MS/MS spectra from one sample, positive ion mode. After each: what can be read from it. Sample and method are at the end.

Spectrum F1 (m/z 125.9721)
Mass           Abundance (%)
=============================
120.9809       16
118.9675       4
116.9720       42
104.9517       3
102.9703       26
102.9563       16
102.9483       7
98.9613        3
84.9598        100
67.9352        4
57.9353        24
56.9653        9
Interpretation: Likely inorganic or metal-containing ion. Observed at 7.8 min.

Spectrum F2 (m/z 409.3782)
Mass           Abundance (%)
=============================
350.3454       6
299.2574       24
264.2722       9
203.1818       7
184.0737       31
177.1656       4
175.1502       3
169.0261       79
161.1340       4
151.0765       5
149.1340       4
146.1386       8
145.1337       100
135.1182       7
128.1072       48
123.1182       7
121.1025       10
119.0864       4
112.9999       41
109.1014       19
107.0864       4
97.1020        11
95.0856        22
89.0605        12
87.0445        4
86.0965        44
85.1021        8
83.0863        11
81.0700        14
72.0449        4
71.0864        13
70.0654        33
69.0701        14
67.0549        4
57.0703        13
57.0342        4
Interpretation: Small ions: 135.1182 C10H15+, 123.1182 C9H15+, 109.1014 C8H13+, 97.1020 C7H13+, 95.0856 C7H11+, 89.0605 C4H9O2+, 86.0965 C5H12N+, 85.1021 C6H13+, 83.0863 C6H11+, 81.0700 C6H9+, 71.0864 C5H11+, 70.0654 C4H8N+, 69.0701 C5H9+, 57.0703 C4H9+. Possible markers: 70.0654 (proline immonium). Observed at 5.7 min.

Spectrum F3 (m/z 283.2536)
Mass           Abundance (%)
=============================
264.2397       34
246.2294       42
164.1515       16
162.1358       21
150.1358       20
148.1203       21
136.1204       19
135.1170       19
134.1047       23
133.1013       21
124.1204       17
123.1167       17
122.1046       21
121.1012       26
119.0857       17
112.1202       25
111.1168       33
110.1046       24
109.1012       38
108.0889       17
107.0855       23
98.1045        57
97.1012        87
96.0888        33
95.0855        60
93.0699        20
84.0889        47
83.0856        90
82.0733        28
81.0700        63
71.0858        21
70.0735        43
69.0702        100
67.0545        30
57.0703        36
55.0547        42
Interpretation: Small ions: 83.0856 C6H11+, 81.0700 C6H9+, 71.0858 C5H11+, 69.0702 C5H9+, 67.0545 C5H7+, 57.0703 C4H9+, 55.0547 C4H7+. Observed at 5.3 min.

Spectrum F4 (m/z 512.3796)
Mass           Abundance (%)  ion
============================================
477.3113       4
447.3475       5
342.3083       21
341.3049       100
314.2815       3
299.2627       4
285.2420       14
274.1437       5
173.0236       5
155.0104       19
133.0863       8              C6H13O3+
131.0706       21             C6H11O3+
123.1184       5              C9H15+
111.1182       3
109.1013       10             C8H13+
107.0866       4
103.0765       8              C5H11O2+
103.0390       31             C4H7O3+
98.9842        9
97.1012        8              C7H13+
95.0865        14             C7H11+
89.0597        21             C4H9O2+
87.0449        4              C4H7O2+
85.1012        17             C6H13+
84.0817        4
83.0857        6              C6H11+
81.0700        10             C6H9+
73.0293        3
71.0858        27             C5H11+
70.0653        5
69.0702        5              C5H9+
67.0546        5              C5H7+
59.0495        5              C3H7O+
57.0704        26             C4H9+
57.0339        5              C3H5O+
Interpretation: Ion C25H54NO9+, likely [M+NH4]+ of C25H50O9; structure open. A better scan would help confirm this. Observed at 5.4 min.
Candidates for C25H50O9 [M+NH4]+, with the chance of each: CCCCCCCCCCCOCCOCCOCCOCCOCCOCCOCC(=O)O, p=0.41; CCCCCCCCCCOCCOCCOCCOCCOCCOCCOCC(=O)OC, p=0.03; none of these, p=0.56

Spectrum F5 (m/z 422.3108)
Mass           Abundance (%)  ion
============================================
371.2582       100
353.2474       36
278.2193       22
277.2162       95             C18H29O2+
269.1741       23
195.1384       64             C12H19O2+
189.1127       64             C9H17O4+
179.1436       27             C12H19O+
177.1278       40             C12H17O+
173.1178       78             C9H17O3+
163.1118       20             C11H15O+
161.1328       36             C12H17+
159.1170       43             C12H15+
155.1067       20             C9H15O2+
151.1120       33             C10H15O+
149.1328       31             C11H17+
147.1172       22             C11H15+
135.1171       34             C10H15+
133.1014       28             C10H13+
125.0965       51             C8H13O+
123.1170       41             C9H15+
121.1028       28
119.0857       21             C9H11+
109.1014       34             C8H13+
107.0857       36             C8H11+
105.0702       23             C8H9+
103.0401       20             C4H7O3+
99.0806        47             C6H11O+
97.1013        38             C7H13+
95.0855        39             C7H11+
93.0700        37             C7H9+
83.0857        25             C6H11+
81.0701        70             C6H9+
71.0859        27             C5H11+
69.0702        20             C5H9+
67.0546        43             C5H7+
Interpretation: Composition C21H44NO7+; not identified further. Observed at 3.7 min.

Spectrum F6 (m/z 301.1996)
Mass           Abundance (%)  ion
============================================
287.1388       13
283.1894       7              C16H27O4+
283.1439       10
266.1876       7
265.1796       30             C16H25O3+
257.1653       7
247.1731       13
243.1491       100
238.1882       13
237.1849       63             C15H25O2+
219.1744       32             C15H23O+
202.1676       7
201.1643       41             C15H21+
180.1021       16
166.0865       14
153.0912       29             C9H13O2+
145.1015       9              C11H13+
139.0757       49             C8H11O2+
137.0964       12             C9H13O+
135.1170       21             C10H15+
133.1017       9              C10H13+
131.0858       7              C10H11+
125.0963       8              C8H13O+
124.0760       9
123.1171       15             C9H15+
121.1014       18
119.0858       11             C9H11+
109.1014       38             C8H13+
107.0856       10             C8H11+
105.0711       7              C8H9+
97.1013        10             C7H13+
95.0856        48             C7H11+
93.0699        10             C7H9+
83.0857        12             C6H11+
81.0701        39             C6H9+
67.0546        17             C5H7+
Interpretation: Ion C16H29O5+, likely [M+H]+ of C16H28O5; structure open. Observed at 4.1 min.

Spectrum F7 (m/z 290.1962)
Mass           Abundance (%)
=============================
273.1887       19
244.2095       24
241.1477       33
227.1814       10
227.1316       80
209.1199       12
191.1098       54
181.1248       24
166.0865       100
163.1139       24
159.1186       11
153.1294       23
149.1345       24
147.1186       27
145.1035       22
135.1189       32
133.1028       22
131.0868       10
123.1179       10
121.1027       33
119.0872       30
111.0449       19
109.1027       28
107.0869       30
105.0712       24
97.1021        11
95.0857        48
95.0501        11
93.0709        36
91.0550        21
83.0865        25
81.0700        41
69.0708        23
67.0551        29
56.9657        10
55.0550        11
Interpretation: Composition C14H28NO5+; not identified further. A better scan would help confirm this. Much of the strong signal is not assigned to this ion. Observed at 4.6 min.

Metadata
Source: Mus musculus
Mass spectrometer: Q-Exactive
Preparation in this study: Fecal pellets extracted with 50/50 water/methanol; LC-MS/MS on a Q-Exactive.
Dose: 8 weeks
Extract: 50/50 water/methanol
Cage: 3
Genotype: LDLR knockout
Material: feces
Latitude and longitude as deposited: 32.84 N, 117.26 W
Treatment: room air control
Time: collection 1
Medium: high-fat diet
Setting: On counter
Project: Mouse Fecal Metabolites
Tags: Mouse, Fecal, Feces
